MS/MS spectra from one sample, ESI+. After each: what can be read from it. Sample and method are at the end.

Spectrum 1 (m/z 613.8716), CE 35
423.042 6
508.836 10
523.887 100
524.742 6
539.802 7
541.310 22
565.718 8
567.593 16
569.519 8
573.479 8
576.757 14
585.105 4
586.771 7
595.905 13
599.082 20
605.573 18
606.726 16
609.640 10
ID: Reads as inorganic or metal-containing ion. (p = 0.65) The spectrum may be mixed. RT = 1.1 min

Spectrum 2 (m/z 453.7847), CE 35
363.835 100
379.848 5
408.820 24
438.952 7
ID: Reads as inorganic or metal-containing ion. (p = 0.65). RT = 1.2 min

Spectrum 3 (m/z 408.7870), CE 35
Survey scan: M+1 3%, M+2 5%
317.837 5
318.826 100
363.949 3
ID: Reads as inorganic or metal-containing ion. (p = 0.65). RT = 1.2 min

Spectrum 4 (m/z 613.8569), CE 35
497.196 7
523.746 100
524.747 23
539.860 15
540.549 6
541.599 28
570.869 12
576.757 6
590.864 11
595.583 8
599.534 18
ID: Reads as inorganic or metal-containing ion. (p = 0.65). RT = 1.3 min

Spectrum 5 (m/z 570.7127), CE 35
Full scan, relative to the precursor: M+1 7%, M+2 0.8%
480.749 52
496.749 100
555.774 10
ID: Reads as inorganic or metal-containing ion. (p = 0.65). RT = 1.3 min

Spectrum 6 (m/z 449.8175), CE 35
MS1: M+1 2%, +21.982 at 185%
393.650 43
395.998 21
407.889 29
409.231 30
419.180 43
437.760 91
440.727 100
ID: Reads as inorganic or metal-containing ion. (p = 0.65). RT = 5.1 min

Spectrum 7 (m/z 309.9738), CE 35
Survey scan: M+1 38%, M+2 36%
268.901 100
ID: Reads as inorganic or metal-containing ion. (p = 0.65). RT = 9.4 min

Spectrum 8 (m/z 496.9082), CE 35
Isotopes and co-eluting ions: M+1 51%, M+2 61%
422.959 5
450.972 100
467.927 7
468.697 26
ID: Reads as inorganic or metal-containing ion. (p = 0.65). RT = 9.6 min

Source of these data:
Listed for the study as a whole: Petroselinum crispum, blank sample
Instrument: LTQ-FT (Thermo Fisher Scientific)
This injection: tissue: root; treatment: cultivation shelf grown, 34S labeled; cultivar: Paramount; organism: Petroselinum crispum
Data set: LC-MS analysis of parsley
